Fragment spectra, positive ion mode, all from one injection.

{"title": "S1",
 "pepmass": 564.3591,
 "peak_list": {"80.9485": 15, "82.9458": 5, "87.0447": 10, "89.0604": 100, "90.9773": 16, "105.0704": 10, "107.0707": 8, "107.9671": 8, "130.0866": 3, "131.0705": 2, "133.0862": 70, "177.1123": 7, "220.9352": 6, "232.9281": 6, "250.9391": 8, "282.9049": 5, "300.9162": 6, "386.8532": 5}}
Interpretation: [M+NH4]+ of C24H50O13; probably dodecaethylene glycol, OCCOCCOCCOCCOCCOCCOCCOCCOCCOCCOCCOCCO or a near isomer. Class: Organooxygen compounds. Retention 13 s.
Structure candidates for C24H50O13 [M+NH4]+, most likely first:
- dodecaethylene glycol, OCCOCCOCCOCCOCCOCCOCCOCCOCCOCCOCCOCCO 0.39
- not listed 0.61
Assigned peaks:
- 87.0447 = C4H7O2+
- 89.0604 = C4H9O2+
- 105.0704 = C8H9+
- 107.0707 = C4H11O3+
- 133.0862 = C6H13O3+
- 177.1123 = C8H17O4+

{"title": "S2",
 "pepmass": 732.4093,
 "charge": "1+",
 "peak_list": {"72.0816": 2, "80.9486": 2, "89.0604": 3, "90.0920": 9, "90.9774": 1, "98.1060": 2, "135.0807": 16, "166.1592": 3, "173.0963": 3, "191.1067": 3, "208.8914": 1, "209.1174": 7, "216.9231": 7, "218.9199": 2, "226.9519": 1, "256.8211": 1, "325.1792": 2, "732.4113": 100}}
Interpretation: Low-mass fragments fit 166.1592 C11H20N+, 90.0920 C4H12NO+, 89.0604 C4H9O2+, 72.0816 C4H10N+. Often a marker: 89.0604 (polyethylene glycol unit); isomers are possible. Formula: undetermined. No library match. Retention 78 s.

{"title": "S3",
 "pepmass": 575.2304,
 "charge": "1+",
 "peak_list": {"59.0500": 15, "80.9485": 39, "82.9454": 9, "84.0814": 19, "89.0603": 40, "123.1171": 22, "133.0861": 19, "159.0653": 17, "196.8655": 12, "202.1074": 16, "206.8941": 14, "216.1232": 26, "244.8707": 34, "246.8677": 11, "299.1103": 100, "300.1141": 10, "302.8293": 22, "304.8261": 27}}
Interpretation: Low-mass fragments fit 89.0603 C4H9O2+, 84.0814 C5H10N+, 59.0500 C3H7O+. Often a marker: 89.0603 (polyethylene glycol unit), 84.0814 (lysine or pipecolate immonium); isomers are possible. Formula: undetermined. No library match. Retention 83 s.

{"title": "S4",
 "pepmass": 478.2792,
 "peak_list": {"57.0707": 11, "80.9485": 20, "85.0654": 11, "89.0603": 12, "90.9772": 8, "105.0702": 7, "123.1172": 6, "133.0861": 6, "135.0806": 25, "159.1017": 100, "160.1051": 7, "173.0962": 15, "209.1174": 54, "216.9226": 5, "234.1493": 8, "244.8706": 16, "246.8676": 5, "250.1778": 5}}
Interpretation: Ion formula probably C26H40NO7+. This spectrum alone may not be enough to confirm it. Retention 89 s.
Assigned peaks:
- 57.0707 = C4H9+
- 85.0654 = C5H9O+
- 105.0702 = C8H9+
- 135.0806 = C9H11O+
- 159.1017 = C8H15O3+
- 173.0962 = C12H13O+
- 209.1174 = C12H17O3+
- 234.1493 = C14H20NO2+

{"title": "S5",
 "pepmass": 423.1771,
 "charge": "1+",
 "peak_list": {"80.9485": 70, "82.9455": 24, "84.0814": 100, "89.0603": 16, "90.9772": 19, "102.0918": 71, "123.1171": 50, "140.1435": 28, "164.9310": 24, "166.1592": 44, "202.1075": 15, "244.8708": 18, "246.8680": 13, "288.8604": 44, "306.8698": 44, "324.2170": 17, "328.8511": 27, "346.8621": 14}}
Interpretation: Low-mass fragments fit 166.1592 C11H20N+, 140.1435 C9H18N+, 102.0918 C5H12NO+, 89.0603 C4H9O2+, 84.0814 C5H10N+. Often a marker: 89.0603 (polyethylene glycol unit), 84.0814 (lysine or pipecolate immonium); isomers are possible. Formula: undetermined. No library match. Retention 87 s.

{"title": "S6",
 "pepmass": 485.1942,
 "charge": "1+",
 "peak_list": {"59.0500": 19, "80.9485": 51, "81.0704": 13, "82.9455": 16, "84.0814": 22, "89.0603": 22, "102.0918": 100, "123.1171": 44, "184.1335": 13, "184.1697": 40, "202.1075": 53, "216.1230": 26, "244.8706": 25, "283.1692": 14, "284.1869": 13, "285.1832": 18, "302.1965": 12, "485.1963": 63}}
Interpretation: Low-mass fragments fit 102.0918 C5H12NO+, 89.0603 C4H9O2+, 84.0814 C5H10N+, 81.0704 C6H9+, 59.0500 C3H7O+. Often a marker: 89.0603 (polyethylene glycol unit), 84.0814 (lysine or pipecolate immonium); isomers are possible. Formula: undetermined. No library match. Retention 85 s.

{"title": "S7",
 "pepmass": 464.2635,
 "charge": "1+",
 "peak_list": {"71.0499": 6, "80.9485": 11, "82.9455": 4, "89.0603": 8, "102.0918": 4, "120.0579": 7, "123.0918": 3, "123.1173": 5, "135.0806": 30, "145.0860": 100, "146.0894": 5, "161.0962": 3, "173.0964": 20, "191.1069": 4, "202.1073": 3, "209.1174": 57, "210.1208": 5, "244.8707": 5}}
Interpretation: Low-mass fragments fit 89.0603 C4H9O2+, 71.0499 C4H7O+. Formula: undetermined. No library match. Retention 84 s.

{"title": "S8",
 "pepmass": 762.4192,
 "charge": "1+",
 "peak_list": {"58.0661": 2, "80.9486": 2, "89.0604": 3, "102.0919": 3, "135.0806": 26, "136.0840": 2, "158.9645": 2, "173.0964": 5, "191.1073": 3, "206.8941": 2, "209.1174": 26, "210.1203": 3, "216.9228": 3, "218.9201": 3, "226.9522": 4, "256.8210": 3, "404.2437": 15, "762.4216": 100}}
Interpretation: Low-mass fragments fit 102.0919 C5H12NO+, 89.0604 C4H9O2+, 58.0661 C3H8N+. Formula: undetermined. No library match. Retention 76 s.

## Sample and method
Organism: Mus musculus
MS platform: Q Exactive Plus
Material: cells
Treatment: imidacloprid
Strain: Neuro-2a
Study: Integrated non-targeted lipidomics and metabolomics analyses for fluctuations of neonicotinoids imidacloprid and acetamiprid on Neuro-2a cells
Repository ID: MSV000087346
